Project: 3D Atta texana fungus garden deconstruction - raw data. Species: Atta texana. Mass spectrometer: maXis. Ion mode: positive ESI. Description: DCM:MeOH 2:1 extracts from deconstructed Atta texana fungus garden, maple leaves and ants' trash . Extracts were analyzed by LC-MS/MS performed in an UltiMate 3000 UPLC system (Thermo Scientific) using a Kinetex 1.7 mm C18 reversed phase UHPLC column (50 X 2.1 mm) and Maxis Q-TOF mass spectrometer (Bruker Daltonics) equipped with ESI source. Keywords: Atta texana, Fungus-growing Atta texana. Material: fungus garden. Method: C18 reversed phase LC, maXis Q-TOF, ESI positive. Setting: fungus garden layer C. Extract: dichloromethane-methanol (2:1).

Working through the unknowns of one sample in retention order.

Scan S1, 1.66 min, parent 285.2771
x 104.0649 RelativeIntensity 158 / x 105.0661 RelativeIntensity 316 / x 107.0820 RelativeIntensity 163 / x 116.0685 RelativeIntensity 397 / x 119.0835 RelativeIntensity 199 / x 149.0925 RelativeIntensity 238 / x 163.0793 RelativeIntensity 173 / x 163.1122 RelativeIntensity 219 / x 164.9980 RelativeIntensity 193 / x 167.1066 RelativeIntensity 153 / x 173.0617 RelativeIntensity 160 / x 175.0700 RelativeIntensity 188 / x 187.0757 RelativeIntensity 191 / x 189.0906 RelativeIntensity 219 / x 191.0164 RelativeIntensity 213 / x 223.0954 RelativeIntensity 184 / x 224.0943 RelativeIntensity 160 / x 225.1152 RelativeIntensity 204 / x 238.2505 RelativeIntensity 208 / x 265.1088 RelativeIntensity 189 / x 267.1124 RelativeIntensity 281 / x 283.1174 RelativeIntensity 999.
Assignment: Not annotated.

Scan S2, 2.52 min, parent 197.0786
x 97.0618 RelativeIntensity 197 label C4H10NaO+ loss of C4H4O3 / x 98.0520 RelativeIntensity 62 / x 105.0668 RelativeIntensity 585 / x 107.0846 RelativeIntensity 212 / x 108.0863 RelativeIntensity 75 / x 109.0456 RelativeIntensity 54 / x 109.0613 RelativeIntensity 67 label C5H10NaO+ loss of C3H4O3 / x 109.0997 RelativeIntensity 65 / x 110.0661 RelativeIntensity 57 / x 121.0611 RelativeIntensity 63 / x 121.0989 RelativeIntensity 999 / x 123.0750 RelativeIntensity 178 / x 129.0052 RelativeIntensity 66 / x 133.0740 RelativeIntensity 65 / x 135.0800 RelativeIntensity 64 / x 137.0932 RelativeIntensity 54 / x 139.0736 RelativeIntensity 68 label C6H12NaO2+ loss of C2H2O2 / x 140.0392 RelativeIntensity 54 / x 179.0287 RelativeIntensity 60 / x 179.0695 RelativeIntensity 69 / x 185.0707 RelativeIntensity 57 / x 195.0264 RelativeIntensity 56.
Assignment: Best ion formula, uncertain: C8H14NaO4+.
Candidates for C8H14O4 [M+Na]+, with the chance of each: Dimethyl adipate, COC(=O)CCCCC(=O)OC: 31%; other: 69%

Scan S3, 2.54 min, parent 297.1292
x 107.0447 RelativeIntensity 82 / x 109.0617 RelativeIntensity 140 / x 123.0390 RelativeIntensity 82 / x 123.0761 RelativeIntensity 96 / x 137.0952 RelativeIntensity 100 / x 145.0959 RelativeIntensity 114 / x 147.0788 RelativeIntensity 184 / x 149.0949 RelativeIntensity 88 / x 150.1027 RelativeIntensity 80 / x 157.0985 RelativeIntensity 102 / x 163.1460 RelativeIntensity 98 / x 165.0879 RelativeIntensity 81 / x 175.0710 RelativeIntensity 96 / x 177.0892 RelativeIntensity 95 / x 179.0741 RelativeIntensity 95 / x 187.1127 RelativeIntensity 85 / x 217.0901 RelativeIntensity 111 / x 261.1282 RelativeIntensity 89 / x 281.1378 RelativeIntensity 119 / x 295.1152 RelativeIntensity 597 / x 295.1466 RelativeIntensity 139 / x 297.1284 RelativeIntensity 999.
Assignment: Losses from the precursor: C5H8O4 to 165.0879.

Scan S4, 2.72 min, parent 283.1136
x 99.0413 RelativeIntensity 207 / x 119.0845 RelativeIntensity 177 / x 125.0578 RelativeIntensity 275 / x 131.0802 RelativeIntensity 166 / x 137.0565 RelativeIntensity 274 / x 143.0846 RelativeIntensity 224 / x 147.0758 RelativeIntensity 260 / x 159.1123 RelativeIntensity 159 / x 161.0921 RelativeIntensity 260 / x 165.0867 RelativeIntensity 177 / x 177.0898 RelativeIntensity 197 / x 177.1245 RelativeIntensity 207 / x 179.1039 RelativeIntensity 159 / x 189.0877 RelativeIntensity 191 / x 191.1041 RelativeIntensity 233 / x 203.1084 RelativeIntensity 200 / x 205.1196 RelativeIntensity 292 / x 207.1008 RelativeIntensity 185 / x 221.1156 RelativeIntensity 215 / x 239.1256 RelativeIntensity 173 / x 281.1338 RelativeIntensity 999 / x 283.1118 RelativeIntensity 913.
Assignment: Losses from the precursor: C6H10O4 to 137.0565. By mass alone: 161.0921 C6H13N2O3+, 147.0758 C5H11N2O3+, 143.0846 C11H11+.

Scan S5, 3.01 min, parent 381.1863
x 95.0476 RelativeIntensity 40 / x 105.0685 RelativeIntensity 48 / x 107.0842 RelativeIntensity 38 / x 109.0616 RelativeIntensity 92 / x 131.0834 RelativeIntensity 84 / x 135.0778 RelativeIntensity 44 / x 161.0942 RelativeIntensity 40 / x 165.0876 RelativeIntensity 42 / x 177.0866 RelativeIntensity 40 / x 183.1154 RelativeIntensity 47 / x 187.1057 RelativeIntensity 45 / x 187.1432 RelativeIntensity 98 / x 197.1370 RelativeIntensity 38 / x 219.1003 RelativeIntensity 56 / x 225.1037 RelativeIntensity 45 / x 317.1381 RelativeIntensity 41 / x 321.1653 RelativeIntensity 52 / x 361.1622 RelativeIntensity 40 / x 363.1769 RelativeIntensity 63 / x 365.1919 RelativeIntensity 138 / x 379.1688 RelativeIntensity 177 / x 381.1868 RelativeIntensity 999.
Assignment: Best ion formula, uncertain: C18H30NaO7+. A better scan would help confirm this.

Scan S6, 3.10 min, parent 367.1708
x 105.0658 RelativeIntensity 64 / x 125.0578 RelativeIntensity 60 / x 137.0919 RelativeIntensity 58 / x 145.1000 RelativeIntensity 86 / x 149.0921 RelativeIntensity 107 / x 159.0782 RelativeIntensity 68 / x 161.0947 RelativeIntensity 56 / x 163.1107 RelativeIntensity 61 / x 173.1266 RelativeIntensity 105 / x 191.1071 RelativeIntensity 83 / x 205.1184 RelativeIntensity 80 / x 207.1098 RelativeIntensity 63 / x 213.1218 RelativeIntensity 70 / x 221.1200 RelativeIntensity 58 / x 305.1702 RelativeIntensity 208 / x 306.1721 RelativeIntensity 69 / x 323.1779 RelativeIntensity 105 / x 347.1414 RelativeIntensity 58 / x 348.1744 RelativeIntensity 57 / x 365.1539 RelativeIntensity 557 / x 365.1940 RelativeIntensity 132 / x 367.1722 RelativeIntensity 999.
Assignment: Best ion formula, uncertain: C17H28NaO7+. A better scan would help confirm this.

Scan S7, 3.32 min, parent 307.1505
x 107.0835 RelativeIntensity 259 / x 108.0454 RelativeIntensity 148 / x 119.0821 RelativeIntensity 333 / x 121.0599 RelativeIntensity 138 / x 131.0821 RelativeIntensity 140 / x 133.0616 RelativeIntensity 173 label C7H10NaO+ loss of C8H14O4 / x 133.0995 RelativeIntensity 156 / x 144.0861 RelativeIntensity 140 / x 159.1171 RelativeIntensity 243 label C12H15+ loss of C3H9NaO5 / x 161.0933 RelativeIntensity 177 label C9H14NaO+ loss of C6H10O4 / x 163.0756 RelativeIntensity 211 label C10H11O2+ loss of C5H13NaO3 / x 173.0926 RelativeIntensity 170 label C10H14NaO+ loss of C5H10O4 / x 185.1287 RelativeIntensity 145 / x 187.1455 RelativeIntensity 171 / x 189.1283 RelativeIntensity 139 / x 191.1050 RelativeIntensity 164 label C10H16NaO2+ loss of C5H8O3 / x 199.1112 RelativeIntensity 222 label C14H15O+ loss of CH9NaO4 / x 202.0843 RelativeIntensity 145 / x 213.1250 RelativeIntensity 144 label C13H18NaO+ loss of C2H6O4 / x 233.1501 RelativeIntensity 171 label C13H22NaO2+ loss of C2H2O3 / x 305.1409 RelativeIntensity 152 / x 307.1497 RelativeIntensity 999 label C15H24NaO5+ (precursor).
Assignment: Best ion formula, uncertain: C15H24NaO5+.

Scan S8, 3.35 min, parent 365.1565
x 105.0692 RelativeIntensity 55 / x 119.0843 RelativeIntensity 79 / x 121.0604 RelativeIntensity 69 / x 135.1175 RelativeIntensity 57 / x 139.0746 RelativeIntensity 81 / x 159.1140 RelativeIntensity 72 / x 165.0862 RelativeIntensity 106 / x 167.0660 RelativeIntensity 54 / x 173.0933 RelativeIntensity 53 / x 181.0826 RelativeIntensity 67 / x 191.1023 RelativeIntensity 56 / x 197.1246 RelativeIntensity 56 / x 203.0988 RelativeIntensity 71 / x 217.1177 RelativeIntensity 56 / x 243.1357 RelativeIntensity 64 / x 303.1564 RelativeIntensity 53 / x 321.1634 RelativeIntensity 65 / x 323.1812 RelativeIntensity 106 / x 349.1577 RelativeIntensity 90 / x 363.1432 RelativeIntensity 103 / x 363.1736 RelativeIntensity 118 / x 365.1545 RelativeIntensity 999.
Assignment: Best ion formula, uncertain: C17H26NaO7+.

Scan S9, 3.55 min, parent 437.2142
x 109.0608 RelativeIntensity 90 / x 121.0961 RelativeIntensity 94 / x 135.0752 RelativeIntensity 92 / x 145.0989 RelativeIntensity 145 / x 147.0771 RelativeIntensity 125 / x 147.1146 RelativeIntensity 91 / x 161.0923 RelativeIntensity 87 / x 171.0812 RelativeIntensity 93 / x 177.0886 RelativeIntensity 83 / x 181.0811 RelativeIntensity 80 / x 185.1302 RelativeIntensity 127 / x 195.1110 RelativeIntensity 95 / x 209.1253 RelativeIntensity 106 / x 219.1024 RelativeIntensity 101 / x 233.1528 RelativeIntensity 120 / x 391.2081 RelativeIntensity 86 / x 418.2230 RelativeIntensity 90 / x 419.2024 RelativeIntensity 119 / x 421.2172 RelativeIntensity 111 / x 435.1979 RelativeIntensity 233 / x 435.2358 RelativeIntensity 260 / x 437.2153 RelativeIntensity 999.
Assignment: Best ion formula, uncertain: C21H34NaO8+.

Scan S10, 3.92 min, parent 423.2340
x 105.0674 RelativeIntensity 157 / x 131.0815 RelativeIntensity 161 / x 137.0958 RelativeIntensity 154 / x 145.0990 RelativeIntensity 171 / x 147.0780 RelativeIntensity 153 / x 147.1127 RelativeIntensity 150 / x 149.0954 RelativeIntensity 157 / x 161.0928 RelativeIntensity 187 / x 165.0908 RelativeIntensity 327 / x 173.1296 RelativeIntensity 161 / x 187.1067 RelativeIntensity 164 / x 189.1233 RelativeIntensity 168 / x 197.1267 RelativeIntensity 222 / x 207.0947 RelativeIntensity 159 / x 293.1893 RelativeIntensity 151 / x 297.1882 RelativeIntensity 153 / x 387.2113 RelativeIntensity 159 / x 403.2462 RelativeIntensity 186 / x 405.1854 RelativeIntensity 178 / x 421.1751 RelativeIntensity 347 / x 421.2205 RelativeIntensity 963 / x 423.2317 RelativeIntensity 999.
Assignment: By mass alone: 147.1127 C6H15N2O2+, 131.0815 C5H11N2O2+.

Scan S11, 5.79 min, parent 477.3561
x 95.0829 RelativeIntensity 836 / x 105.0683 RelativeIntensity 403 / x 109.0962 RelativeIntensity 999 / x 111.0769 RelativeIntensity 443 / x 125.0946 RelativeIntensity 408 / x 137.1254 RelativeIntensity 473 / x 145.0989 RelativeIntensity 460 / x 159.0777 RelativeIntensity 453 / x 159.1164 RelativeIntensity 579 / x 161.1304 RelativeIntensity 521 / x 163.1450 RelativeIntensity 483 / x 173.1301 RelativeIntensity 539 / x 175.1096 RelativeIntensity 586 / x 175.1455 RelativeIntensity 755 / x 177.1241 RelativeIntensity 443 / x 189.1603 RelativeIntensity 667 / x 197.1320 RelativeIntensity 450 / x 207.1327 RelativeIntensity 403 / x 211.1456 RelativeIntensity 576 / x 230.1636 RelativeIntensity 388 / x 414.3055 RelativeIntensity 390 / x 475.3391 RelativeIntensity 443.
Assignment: Best ion formula, uncertain: C29H49O5+. Some main peaks are unassigned, so the spectrum may be mixed.

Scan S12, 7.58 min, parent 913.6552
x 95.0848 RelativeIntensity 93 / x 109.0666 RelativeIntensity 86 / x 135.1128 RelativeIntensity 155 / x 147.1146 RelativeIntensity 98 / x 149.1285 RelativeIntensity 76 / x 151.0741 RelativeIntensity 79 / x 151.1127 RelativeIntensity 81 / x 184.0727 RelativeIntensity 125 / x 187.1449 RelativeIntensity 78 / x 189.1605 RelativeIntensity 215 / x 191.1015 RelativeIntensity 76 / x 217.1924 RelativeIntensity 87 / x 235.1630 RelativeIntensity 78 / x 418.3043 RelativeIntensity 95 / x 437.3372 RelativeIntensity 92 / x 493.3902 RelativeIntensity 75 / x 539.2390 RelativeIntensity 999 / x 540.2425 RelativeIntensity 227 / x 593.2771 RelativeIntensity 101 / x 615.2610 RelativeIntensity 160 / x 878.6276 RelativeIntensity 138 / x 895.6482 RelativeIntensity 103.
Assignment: Losses from the precursor: H2O to 895.6482. By mass alone: 149.1285 C6H17N2O2+, 135.1128 C5H15N2O2+, 95.0848 C7H11+.

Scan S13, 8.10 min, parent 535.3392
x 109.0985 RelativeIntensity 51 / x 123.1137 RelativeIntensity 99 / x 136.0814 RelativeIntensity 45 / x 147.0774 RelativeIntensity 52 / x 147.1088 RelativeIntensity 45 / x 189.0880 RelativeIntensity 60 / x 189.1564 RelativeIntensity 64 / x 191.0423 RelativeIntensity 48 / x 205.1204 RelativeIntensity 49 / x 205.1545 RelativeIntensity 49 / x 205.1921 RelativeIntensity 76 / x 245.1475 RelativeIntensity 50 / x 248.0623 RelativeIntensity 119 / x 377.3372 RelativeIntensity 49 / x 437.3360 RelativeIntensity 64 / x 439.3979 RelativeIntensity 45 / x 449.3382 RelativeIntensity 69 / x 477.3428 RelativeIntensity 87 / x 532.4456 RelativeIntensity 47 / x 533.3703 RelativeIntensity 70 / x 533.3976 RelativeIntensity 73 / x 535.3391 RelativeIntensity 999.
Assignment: Best ion formula, uncertain: C32H48NaO5+.

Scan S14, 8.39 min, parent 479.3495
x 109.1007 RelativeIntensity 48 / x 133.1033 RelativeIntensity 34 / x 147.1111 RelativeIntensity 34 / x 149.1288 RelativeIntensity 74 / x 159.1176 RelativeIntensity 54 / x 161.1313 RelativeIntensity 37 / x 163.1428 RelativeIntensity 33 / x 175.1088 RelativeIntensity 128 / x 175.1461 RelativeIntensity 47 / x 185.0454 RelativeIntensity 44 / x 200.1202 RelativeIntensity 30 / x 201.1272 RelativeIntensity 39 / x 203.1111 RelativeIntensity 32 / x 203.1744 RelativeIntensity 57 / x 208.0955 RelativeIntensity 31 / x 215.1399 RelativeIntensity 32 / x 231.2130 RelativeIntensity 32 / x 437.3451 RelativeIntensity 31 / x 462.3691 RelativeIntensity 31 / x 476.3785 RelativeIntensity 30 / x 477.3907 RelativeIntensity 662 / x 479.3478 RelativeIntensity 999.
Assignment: Best ion formula, uncertain: C30H48NaO3+. A better scan would help confirm this.

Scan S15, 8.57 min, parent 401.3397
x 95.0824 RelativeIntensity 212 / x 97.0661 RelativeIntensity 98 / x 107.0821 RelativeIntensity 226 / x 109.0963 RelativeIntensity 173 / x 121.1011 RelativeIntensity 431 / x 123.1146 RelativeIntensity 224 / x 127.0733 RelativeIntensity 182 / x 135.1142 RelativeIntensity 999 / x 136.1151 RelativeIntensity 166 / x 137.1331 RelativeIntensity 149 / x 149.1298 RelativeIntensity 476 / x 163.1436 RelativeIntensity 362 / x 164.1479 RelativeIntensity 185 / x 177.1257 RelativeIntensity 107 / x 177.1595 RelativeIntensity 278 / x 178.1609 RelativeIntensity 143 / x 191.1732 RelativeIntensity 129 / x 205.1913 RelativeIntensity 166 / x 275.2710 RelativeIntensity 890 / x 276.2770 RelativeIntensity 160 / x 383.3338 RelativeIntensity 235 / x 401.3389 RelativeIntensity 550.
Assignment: By mass alone: 163.1436 C7H19N2O2+, 137.1331 C10H17+.
